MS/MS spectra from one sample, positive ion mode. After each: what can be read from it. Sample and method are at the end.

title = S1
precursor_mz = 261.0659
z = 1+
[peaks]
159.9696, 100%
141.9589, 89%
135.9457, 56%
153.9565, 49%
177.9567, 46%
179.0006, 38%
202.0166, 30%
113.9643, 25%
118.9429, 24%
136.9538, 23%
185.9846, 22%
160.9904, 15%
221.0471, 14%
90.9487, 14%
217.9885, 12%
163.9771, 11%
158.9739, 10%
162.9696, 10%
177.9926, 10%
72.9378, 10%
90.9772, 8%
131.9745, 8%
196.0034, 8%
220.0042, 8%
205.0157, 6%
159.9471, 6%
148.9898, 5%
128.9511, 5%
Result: Reads as iron adduct ion (FeC9H19NO4+). Retention 1487 s. Collision energy 30.

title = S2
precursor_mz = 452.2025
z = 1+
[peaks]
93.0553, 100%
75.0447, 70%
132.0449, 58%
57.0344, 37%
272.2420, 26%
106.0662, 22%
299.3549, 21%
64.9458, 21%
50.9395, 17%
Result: C21H30N3O8+; most likely C21H26N2O8 as [M+NH4]+. No structure assigned. Class: Benzene and substituted derivatives. This scan alone may not settle the call. Retention 1489 s. Collision energy 30.
Structure candidates for C21H26N2O8 [M+NH4]+, most likely first: O=C(Nc1ccc(Cc2ccc(NC(=O)OCC(O)CO)cc2)cc1)OCC(O)CO (in silico), p=0.17 | O=C(Nc1ccc(Cc2ccc(NC(=O)OC(CO)CO)cc2)cc1)OC(CO)CO, p=0.05 | not listed, p=0.78
Peaks: 132.0449: C8H6NO+ | 106.0662: C7H8N+ | 93.0553: C3H9O3+ | 75.0447: C3H7O2+ | 57.0344: C3H5O+

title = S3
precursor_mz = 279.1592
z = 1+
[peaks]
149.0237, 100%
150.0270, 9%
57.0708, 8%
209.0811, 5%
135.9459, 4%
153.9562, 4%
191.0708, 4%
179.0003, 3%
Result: Tentatively Dibutyl phthalate, CCCCOC(=O)c1ccccc1C(=O)OCCCC or a related isomer (C16H22O4, [M+H]+). Class: Benzene and substituted derivatives. Retention 1494 s. Collision energy 30.
Structure candidates for C16H22O4 [M+H]+, most likely first: Dibutyl phthalate, CCCCOC(=O)c1ccccc1C(=O)OCCCC, p=0.54 | Diisobutyl phthalate, CC(C)COC(=O)c1ccccc1C(=O)OCC(C)C, p=0.11 | not listed, p=0.35
Peaks: 209.0811: C11H13O4+ | 149.0237: C8H5O3+ | 57.0708: C4H9+

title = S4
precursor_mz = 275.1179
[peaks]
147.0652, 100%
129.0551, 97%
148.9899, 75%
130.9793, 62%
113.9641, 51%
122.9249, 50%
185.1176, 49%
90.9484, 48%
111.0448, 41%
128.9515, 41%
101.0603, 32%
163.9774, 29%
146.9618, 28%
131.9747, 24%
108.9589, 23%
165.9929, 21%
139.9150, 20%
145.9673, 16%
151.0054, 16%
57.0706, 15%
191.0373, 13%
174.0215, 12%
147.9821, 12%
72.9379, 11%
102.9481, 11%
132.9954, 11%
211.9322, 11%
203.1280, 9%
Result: Reads as iron adduct ion (FeC11H25NO3+). Retention 1496 s. Collision energy 30.

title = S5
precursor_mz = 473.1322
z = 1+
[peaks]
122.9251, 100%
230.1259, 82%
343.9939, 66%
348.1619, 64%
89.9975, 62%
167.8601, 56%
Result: Ion formula C21H26KN2O8+; adduct and structure open. This ion alone may not settle the call. Retention 1496 s. Collision energy 30.

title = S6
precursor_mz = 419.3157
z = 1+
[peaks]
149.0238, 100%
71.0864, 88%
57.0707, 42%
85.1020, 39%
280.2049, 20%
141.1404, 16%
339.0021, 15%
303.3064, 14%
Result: C26H43O4+; most likely C26H42O4 as [M+H]+. No structure assigned. Class: Benzene and substituted derivatives. Retention 1496 s. Collision energy 30.
Structure candidates for C26H42O4 [M+H]+, most likely first: Diisononyl phthalate, CC(C)CCCCCCOC(=O)c1ccccc1C(=O)OCCCCCCC(C)C, p=0.30 | Bis(3,5,5-trimethylhexyl) phthalate, CC(CCOC(=O)c1ccccc1C(=O)OCCC(C)CC(C)(C)C)CC(C)(C)C, p=0.05 | bis(2,4-dimethylheptyl) benzene-1,2-dicarboxylate, CCCC(C)CC(C)COC(=O)c1ccccc1C(=O)OCC(C)CC(C)CCC, p=0.03 | not listed, p=0.62
Peaks: 303.3064: C22H39+ | 280.2049: C17H28O3+• | 149.0238: C8H5O3+ | 85.1020: C6H13+ | 71.0864: C5H11+ | 57.0707: C4H9+

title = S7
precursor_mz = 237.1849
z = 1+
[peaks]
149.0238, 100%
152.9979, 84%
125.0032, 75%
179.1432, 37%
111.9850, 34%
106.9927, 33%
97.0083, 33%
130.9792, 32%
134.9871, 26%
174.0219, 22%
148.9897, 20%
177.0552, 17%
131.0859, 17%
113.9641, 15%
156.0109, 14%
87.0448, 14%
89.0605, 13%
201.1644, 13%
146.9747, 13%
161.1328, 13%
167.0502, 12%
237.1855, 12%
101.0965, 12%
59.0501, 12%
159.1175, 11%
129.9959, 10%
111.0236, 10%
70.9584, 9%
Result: Best ion formula, uncertain: C15H25O2+. The call may need more than this one scan. Much of the strong signal is not assigned to this ion. The spectrum may be mixed. Retention 1496 s. Collision energy 30.

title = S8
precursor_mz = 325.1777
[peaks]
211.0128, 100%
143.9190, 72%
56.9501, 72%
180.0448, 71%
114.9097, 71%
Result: Ion formula C16H30KO4+; adduct and structure open. This ion alone may not settle the call. Much of the strong signal is not assigned to this ion. Retention 1498 s. Collision energy 30.

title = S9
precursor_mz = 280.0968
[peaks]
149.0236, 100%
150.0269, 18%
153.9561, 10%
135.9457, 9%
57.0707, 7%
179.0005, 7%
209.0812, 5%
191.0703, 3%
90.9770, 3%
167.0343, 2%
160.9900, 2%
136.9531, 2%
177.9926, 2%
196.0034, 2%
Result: Formula candidates: C17H14NO3+ (score 0.72, explains 34%). Top candidate: [M+H]+ of C17H13NO3. The spectrum may be mixed. Retention 1501 s. Collision energy 30.

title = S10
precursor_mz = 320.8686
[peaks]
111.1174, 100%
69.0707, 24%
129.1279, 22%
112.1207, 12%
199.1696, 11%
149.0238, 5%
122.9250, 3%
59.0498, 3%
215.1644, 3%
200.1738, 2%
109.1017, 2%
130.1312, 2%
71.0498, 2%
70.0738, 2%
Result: Unknown. The spectrum may be mixed. Retention 1502 s. Collision energy 30.

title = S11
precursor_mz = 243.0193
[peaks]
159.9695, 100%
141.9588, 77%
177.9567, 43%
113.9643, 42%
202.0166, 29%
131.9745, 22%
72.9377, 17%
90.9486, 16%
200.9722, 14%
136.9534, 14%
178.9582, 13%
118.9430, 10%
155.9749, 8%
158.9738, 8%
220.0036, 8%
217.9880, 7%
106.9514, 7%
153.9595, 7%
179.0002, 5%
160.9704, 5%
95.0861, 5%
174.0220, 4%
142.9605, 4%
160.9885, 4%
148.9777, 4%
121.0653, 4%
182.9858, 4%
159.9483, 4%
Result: Reads as inorganic or metal-containing ion. Retention 1503 s. Collision energy 30.

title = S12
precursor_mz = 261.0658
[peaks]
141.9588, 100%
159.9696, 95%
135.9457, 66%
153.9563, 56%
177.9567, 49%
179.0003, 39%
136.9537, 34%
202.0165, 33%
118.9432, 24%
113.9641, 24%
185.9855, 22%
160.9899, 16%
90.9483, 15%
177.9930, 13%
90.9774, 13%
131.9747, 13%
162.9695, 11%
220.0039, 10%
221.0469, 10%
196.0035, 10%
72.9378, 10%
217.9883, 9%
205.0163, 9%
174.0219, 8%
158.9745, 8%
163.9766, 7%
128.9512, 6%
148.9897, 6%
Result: Reads as iron adduct ion (FeC9H19NO4+). Retention 1504 s. Collision energy 30.

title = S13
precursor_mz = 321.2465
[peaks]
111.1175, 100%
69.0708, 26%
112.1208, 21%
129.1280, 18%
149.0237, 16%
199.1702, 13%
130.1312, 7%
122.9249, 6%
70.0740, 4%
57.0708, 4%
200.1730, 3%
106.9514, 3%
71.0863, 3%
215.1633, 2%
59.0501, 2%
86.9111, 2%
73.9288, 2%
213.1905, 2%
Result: C16H34NO5+; most likely C16H30O5 as [M+NH4]+. No structure assigned. What was isolated is the M+1 isotope of that ion. The spectrum may be mixed. Retention 1509 s. Collision energy 30.

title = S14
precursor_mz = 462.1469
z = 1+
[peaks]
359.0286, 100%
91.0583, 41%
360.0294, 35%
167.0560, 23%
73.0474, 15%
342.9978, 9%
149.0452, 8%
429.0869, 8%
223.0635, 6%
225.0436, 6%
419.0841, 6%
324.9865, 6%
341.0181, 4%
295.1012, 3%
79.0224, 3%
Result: Reads as siloxane background ion. Retention 1510 s. Collision energy 30.

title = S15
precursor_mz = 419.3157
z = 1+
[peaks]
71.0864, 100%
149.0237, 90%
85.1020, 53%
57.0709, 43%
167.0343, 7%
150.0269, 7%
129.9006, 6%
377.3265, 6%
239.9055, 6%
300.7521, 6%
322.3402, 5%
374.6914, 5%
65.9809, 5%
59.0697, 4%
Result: C26H43O4+; most likely C26H42O4 as [M+H]+. No structure assigned. Class: Benzene and substituted derivatives. Retention 1515 s. Collision energy 30.
Structure candidates for C26H42O4 [M+H]+, most likely first: Diisononyl phthalate, CC(C)CCCCCCOC(=O)c1ccccc1C(=O)OCCCCCCC(C)C, p=0.30 | Bis(3,5,5-trimethylhexyl) phthalate, CC(CCOC(=O)c1ccccc1C(=O)OCCC(C)CC(C)(C)C)CC(C)(C)C, p=0.05 | bis(2,4-dimethylheptyl) benzene-1,2-dicarboxylate, CCCC(C)CC(C)COC(=O)c1ccccc1C(=O)OCC(C)CC(C)CCC, p=0.03 | not listed, p=0.62
Peaks: 167.0343: C8H7O4+ | 149.0237: C8H5O3+ | 85.1020: C6H13+ | 71.0864: C5H11+ | 57.0709: C4H9+

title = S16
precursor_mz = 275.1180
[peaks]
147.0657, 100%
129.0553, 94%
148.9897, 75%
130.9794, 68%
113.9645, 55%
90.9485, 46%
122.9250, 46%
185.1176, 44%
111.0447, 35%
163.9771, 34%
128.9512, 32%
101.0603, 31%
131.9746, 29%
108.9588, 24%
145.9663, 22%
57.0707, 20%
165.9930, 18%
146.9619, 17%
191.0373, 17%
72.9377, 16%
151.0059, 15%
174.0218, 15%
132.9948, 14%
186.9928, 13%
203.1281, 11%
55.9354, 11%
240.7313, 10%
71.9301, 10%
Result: Reads as iron adduct ion (FeC11H25NO3+). Retention 1515 s. Collision energy 30.

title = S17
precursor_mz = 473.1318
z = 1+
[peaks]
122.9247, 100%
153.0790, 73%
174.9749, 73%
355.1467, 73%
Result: Ion formula C21H26KN2O8+; adduct and structure open. This ion alone may not settle the call. Retention 1515 s. Collision energy 30.

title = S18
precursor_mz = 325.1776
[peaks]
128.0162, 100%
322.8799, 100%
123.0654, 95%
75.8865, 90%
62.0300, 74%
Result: Ion formula C16H30KO4+; adduct and structure open. This ion alone may not settle the call. Much of the strong signal is not assigned to this ion. Retention 1515 s. Collision energy 30.

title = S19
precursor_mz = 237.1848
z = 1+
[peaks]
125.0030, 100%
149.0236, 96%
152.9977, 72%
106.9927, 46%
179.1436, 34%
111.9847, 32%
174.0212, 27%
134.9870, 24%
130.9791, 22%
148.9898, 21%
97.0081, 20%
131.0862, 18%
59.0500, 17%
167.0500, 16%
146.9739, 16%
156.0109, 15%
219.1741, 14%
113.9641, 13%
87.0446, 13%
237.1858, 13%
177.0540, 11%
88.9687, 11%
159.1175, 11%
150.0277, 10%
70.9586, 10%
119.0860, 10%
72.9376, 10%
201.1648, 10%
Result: Best ion formula, uncertain: C15H25O2+. The call may need more than this one scan. Much of the strong signal is not assigned to this ion. Retention 1517 s. Collision energy 30.

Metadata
Study organism: Reticulitermes speratus
Instrument: Q Exactive
Sample: isolate: KF_MT548; tissue: King food; organism: Reticulitermes speratus
Accession: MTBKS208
